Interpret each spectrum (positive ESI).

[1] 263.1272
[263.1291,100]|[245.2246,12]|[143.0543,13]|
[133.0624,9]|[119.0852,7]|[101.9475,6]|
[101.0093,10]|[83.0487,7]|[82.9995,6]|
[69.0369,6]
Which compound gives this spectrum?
Ion formula probably C15H19O4+. A better scan would help confirm this. RT = 1.1 min

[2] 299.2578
[299.2592,17] "precursor"|[281.2480,100] "C18H33O2+ (loss of H2O)"|[263.2358,10] "C18H31O+ (loss of 2 H2O)"|
[245.2281,5]|[243.0668,10]|[239.1318,18]|
[187.0015,20]|[130.9390,14]|[109.1019,4] "C8H13+ (loss of C10H22O3)"|
[57.0736,4]
What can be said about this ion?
The ion is C18H35O3+. A better scan would help confirm this. (p = 0.98). RT = 0.9 min.
Structure candidates for C18H34O3 [M+H]+, most likely first: FA 18:1+1O, CCCCCCCCC1OC1CCCCCCCC(=O)O: 0.25; 10-Oxooctadecanoic acid, CCCCCCCCC(=O)CCCCCCCCC(=O)O: 0.16; 4-Oxooctadecanoic acid, CCCCCCCCCCCCCCC(=O)CCC(=O)O: 0.03; none of these: 0.56

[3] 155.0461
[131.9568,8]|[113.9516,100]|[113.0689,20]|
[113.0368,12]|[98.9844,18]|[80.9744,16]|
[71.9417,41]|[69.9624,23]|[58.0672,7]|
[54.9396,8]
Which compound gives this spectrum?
Reads as inorganic or metal-containing ion. (p = 0.80). RT = 1.1 min

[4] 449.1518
[449.1497,94] "precursor"|[431.3597,6]|[393.0866,100] "C15H23O8P2+ (loss of C4H8)"|
[337.0246,41] "C11H15O8P2+ (loss of C8H16)"|[315.1027,3]|[260.9893,7]|
[208.9547,3]|[163.0146,4]|[147.1152,4]|
[133.0635,4]
Annotation?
Ion formula probably C19H31O8P2+. A better scan would help confirm this. (p = 0.60). RT = 0.9 min.
Structure candidates for C19H30O8P2 [M+H]+, most likely first: CC(C)(C)c1ccc(OP2(=O)OCC3(COP(=O)(O)OC3)CO2)c(C(C)(C)C)c1: 0.28; none of these: 0.72

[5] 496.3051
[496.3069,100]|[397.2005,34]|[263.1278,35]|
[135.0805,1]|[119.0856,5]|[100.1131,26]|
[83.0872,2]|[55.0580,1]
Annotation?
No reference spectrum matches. Candidate ion formulas, none certain: C30H42NO5+ 0.62; C23H47NO8P+ 0.11. Under C30H42NO5+: fragments: 397.2005 C24H29O5+, 263.1278 C15H19O4+, 119.0856 C9H11+, 100.1131 C6H14N+. RT = 1.0 min

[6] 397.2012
[397.2007,100] "precursor"|[263.1275,31] "C15H19O4+ (loss of C9H10O)"|[207.1011,27] "C12H15O3+ (loss of C12H14O2)"|
[199.1112,6] "C14H15O+ (loss of C10H14O4)"|[149.0952,4] "C10H13O+"|[135.0797,31] "C9H11O+"|
[133.0650,15] "C9H9O+"|[119.0854,22] "C9H11+"|[107.0852,11] "C8H11+"|
[101.0231,4] "C4H5O3+"
What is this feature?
Ion formula probably C24H29O5+. (p = 0.58). RT = 1.1 min.
Structure candidates for C24H30O6 [M+H-H2O]+, most likely first: Dimethyldibenzylidene sorbitol, Cc1ccc(C2OC3COC(c4ccc(C)c(C)c4)OC3C(C(O)CO)O2)cc1C: 0.10; Cc1cc(C)cc(C2OC3COC(c4cc(C)cc(C)c4)OC3C(C(O)CO)O2)c1: 0.03; none of these: 0.87

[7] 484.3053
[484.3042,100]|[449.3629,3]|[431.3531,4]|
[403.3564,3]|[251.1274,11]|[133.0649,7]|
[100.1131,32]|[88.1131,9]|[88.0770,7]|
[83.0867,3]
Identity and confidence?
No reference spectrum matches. Candidate ion formulas, none certain: C29H42NO5+ 0.32. Low-mass fragments fit 100.1131 C6H14N+, 88.1131 C5H14N+. RT = 0.9 min

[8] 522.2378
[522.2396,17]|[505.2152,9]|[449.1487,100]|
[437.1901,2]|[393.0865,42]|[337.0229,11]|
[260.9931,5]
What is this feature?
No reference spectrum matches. Candidate ion formulas, none certain: C32H32N3O4+ 0.43. RT = 0.9 min

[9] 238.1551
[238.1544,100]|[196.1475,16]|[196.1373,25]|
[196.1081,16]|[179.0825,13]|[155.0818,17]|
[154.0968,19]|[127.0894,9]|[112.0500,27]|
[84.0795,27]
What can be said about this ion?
Ion formula probably C12H20N3O2+. Another ion of the same compound would help confirm this. RT = 1.1 min

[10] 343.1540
[308.2641,4]|[287.0759,6]|[163.0749,100] "C10H11O2+ (loss of C10H12O3)"|
[105.0337,27] "C7H5O+"
Best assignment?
Tentatively Di(propylene glycol) dibenzoate, CC(COCC(C)OC(=O)c1ccccc1)OC(=O)c1ccccc1 (C20H22O5, [M+H]+). (p = 0.61). RT = 0.9 min.
Structure candidates for C20H22O5 [M+H]+, most likely first: Di(propylene glycol) dibenzoate, CC(COCC(C)OC(=O)c1ccccc1)OC(=O)c1ccccc1: 0.61; 3-(3-benzoyloxypropoxy)propyl benzoate, O=C(OCCCOCCCOC(=O)c1ccccc1)c1ccccc1: 0.13; 2-(2-benzoyloxypropoxy)propyl benzoate, CC(COC(=O)c1ccccc1)OCC(C)OC(=O)c1ccccc1: 0.10; 2-(1-benzoyloxypropan-2-yloxy)propyl benzoate, CC(COC(=O)c1ccccc1)OC(C)COC(=O)c1ccccc1: 0.06; 1-(1-benzoyloxypropoxy)propyl benzoate, CCC(OC(=O)c1ccccc1)OC(CC)OC(=O)c1ccccc1: 0.04; none of these: 0.06

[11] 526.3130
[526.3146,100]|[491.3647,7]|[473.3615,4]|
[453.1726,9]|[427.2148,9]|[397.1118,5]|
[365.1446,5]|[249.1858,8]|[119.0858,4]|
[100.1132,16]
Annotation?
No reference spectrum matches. No confident formula. Low-mass fragments fit 119.0858 C9H11+. RT = 1.0 min

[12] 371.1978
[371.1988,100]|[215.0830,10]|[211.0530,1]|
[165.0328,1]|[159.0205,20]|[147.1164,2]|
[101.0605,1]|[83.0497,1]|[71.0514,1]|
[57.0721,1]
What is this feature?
Reads as metal adduct ion. (p = 0.51). RT = 1.2 min

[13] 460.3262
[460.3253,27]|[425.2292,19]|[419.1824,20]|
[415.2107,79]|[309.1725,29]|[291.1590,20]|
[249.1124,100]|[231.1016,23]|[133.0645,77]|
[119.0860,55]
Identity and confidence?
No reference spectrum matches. No confident formula. Low-mass fragments fit 119.0860 C9H11+. RT = 1.2 min

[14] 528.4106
[528.4108,100] "precursor"|[511.3858,30] "C26H55O9+ (loss of NH3)"|[493.3841,11]|
[475.3839,4]|[387.2765,4]|[387.2562,8]|
[371.2295,14] "C16H35O9+ (loss of C10H23N)"|[177.1115,5] "C8H17O4+"|[133.0860,5] "C6H13O3+"|
[100.1118,7]
Identity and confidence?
Ion formula probably C26H58NO9+. (p = 0.83). RT = 1.1 min

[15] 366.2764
[366.2775,69] "precursor"|[267.1721,32] "C12H28O4P+ (loss of C6H13N)"|[211.1097,14] "C8H20O4P+ (loss of C10H21N)"|
[155.0466,11] "C4H12O4P+"|[100.1131,100] "C6H14N+"|[98.9851,25] "H4O4P+"|
[88.1131,8] "C5H14N+"|[88.0771,5]|[83.0870,11]|
[55.0573,3]
What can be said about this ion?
Ion formula probably C18H41NO4P+. Class: Organic phosphoric acids and derivatives. (p = 0.69). RT = 1.1 min

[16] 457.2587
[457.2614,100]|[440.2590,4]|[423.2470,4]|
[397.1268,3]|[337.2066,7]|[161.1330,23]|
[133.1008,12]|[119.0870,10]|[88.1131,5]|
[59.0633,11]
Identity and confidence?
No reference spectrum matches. No confident formula. Low-mass fragments fit 161.1330 C12H17+, 133.1008 C10H13+, 88.1131 C5H14N+. RT = 0.9 min

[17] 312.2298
[312.2311,33] "precursor"|[267.1725,100] "C12H28O4P+ (loss of C2H7N)"|[211.1094,45] "C8H20O4P+ (loss of C6H15N)"|
[155.0463,31] "C4H12O4P+ (loss of C10H23N)"|[98.9849,93] "H4O4P+"|[80.9732,2]
What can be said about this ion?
Ion C14H35NO4P+, likely [M+NH4]+ of C14H31O4P; structure open. Class: Organic phosphoric acids and derivatives. (p = 0.71). RT = 1.1 min.
Structure candidates for C14H31O4P [M+NH4]+, most likely first: dibutyl hexyl phosphate, CCCCCCOP(=O)(OCCCC)OCCCC: 0.11; butyl ethyl octyl phosphate, CCCCCCCCOP(=O)(OCC)OCCCC: 0.04; none of these: 0.85

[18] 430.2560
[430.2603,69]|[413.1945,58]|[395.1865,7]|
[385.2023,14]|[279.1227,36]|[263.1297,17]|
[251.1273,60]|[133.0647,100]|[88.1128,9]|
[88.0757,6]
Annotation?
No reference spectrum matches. No confident formula. Low-mass fragments fit 88.1128 C5H14N+, 88.0757 C4H10NO+. RT = 0.9 min

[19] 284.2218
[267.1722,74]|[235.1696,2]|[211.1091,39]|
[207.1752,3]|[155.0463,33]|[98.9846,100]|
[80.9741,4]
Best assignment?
The ion is C16H30NO3+. A better scan would help confirm this. Some main peaks are unassigned, so the spectrum may be mixed. RT = 1.1 min

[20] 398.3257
[398.3280,100] "precursor"|[264.1311,35]|[263.1282,27]|
[208.1035,28]|[207.1022,35] "C12H15O3+ (loss of C11H29NO)"|[136.0841,25]|
[135.0806,41] "C9H11O+"|[133.0642,22] "C9H9O+"|[119.0859,28] "C9H11+"|
[107.0863,16] "C8H11+"
What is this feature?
Ion formula probably C23H44NO4+. (p = 0.57). RT = 1.2 min

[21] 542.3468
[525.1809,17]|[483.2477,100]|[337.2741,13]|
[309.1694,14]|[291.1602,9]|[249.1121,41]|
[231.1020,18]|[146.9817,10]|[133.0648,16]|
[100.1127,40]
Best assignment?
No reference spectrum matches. No confident formula. Low-mass fragments fit 100.1127 C6H14N+. RT = 1.2 min

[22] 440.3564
[440.3577,100] "precursor"|[423.3340,53] "C22H47O7+ (loss of NH3)"|[423.2163,5]|
[405.3272,5]|[289.1418,12]|[283.1761,20] "C12H27O7+ (loss of C10H23N)"|
[273.1498,33]|[133.0882,6]|[133.0665,12]|
[100.1122,21]
What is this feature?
Ion formula probably C22H50NO7+. A better scan would help confirm this. (p = 0.88). RT = 1.1 min

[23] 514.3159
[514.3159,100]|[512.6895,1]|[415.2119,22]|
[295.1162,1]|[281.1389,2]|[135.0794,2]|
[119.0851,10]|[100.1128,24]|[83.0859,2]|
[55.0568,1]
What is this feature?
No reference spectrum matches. Candidate ion formulas, none certain: C30H44NO6+ 0.50. Low-mass fragments fit 119.0851 C9H11+, 100.1128 C6H14N+, 83.0859 C6H11+. RT = 1.1 min

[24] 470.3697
[470.3694,100] "precursor"|[453.3438,57] "C23H49O8+ (loss of NH3)"|[453.1718,6]|
[435.3440,13]|[417.3344,10]|[327.1976,14]|
[221.1463,6]|[133.0841,9]|[100.1118,21]|
[74.0971,20]
What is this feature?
Ion formula probably C23H52NO8+. (p = 0.54). RT = 0.9 min

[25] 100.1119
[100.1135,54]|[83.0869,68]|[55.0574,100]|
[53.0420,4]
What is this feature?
The ion is C6H14N+. RT = 1.0 min

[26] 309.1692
[309.1690,34] "precursor"|[292.2626,11]|[291.1663,10]|
[267.1423,10]|[249.1116,39] "C14H17O4+ (loss of C3H8O)"|[231.1022,66] "C14H15O3+ (loss of C3H10O2)"|
[201.0928,11]|[159.1155,16]|[133.0642,100] "C9H9O+ (loss of C8H16O4)"|
[105.0722,11]
Which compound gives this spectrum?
Ion formula probably C17H25O5+. A better scan would help confirm this. (p = 0.73). RT = 1.2 min

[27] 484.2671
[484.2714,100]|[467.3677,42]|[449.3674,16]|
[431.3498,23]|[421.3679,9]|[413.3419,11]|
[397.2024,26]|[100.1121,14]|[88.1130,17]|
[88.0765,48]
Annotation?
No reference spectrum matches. No confident formula. Low-mass fragments fit 100.1121 C6H14N+, 88.1130 C5H14N+, 88.0765 C4H10NO+. RT = 1.2 min

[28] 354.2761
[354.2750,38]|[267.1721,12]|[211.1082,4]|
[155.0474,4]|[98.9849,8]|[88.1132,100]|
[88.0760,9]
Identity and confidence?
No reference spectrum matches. Candidate ion formulas, none certain: C19H36N3O3+ 0.11. Low-mass fragments fit 88.1132 C5H14N+, 88.0760 C4H10NO+. RT = 1.1 min

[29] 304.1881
[304.1905,34] "precursor"|[287.1661,22] "C18H23O3+ (loss of NH3)"|[262.9779,12]|
[212.2413,16]|[175.0168,8]|[135.0808,100] "C9H11O+ (loss of C9H15NO2)"|
[113.0609,28]|[107.0514,23]|[91.0574,9]|
[77.0380,17] "C6H5+"
What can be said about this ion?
Ion C18H26NO3+, likely [M+NH4]+ of C18H22O3; structure open. A better scan would help confirm this. (p = 0.74). RT = 1.2 min.
Structure candidates for C18H22O3 [M+NH4]+, most likely first: 4-[2-[4-(2-hydroxypropoxy)phenyl]propan-2-yl]phenol, CC(O)COc1ccc(C(C)(C)c2ccc(O)cc2)cc1: 0.33; 4-[2-[4-(3-hydroxypropoxy)phenyl]propan-2-yl]phenol, CC(C)(c1ccc(O)cc1)c1ccc(OCCCO)cc1: 0.03; none of these: 0.64

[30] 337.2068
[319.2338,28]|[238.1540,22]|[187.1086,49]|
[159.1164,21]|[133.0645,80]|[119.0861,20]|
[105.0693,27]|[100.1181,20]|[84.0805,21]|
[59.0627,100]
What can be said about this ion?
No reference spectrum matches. No confident formula. Low-mass fragments fit 119.0861 C9H11+, 105.0693 C8H9+, 84.0805 C5H10N+. RT = 1.1 min

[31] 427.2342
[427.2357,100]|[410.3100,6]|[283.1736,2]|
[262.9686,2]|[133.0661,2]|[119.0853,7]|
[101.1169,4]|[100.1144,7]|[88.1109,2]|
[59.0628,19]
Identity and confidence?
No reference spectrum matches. No confident formula. Low-mass fragments fit 119.0853 C9H11+, 88.1109 C5H14N+. RT = 1.0 min

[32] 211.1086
[211.1109,9] "precursor"|[194.1394,4]|[169.1086,16]|
[155.0439,11]|[127.0583,3]|[98.9842,100] "H4O4P+ (loss of C8H16)"|
[88.1131,2]|[80.9739,13] "H2O3P+ (loss of C8H18O)"
What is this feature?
Ion C8H20O4P+, likely [M+H]+ of C8H19O4P; structure open. Class: Organic phosphoric acids and derivatives. A better scan would help confirm this. (p = 0.90). RT = 1.0 min.
Structure candidates for C8H19O4P [M+H]+, most likely first: Di-n-butyl phosphate, CCCCOP(=O)(O)OCCCC: 0.12; none of these: 0.88

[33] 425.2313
[425.2291,44] "precursor"|[365.1599,13]|[365.1388,48]|
[309.0828,18]|[291.1609,64] "C17H23O4+ (loss of C9H10O)"|[253.0155,12]|
[233.1169,12] "C14H17O3+ (loss of C12H16O2)"|[196.9550,14]|[136.9291,22]|
[133.0647,100] "C9H9O+"
Annotation?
Ion formula probably C26H33O5+. A better scan would help confirm this. (p = 0.72). RT = 1.2 min

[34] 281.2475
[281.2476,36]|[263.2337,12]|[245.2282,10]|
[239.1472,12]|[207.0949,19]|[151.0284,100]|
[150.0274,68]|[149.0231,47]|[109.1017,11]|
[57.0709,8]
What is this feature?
Ion formula probably C18H33O2+. A better scan would help confirm this. Some main peaks are unassigned, so the spectrum may be mixed. RT = 1.0 min

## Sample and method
Run type: pooled QC
Method: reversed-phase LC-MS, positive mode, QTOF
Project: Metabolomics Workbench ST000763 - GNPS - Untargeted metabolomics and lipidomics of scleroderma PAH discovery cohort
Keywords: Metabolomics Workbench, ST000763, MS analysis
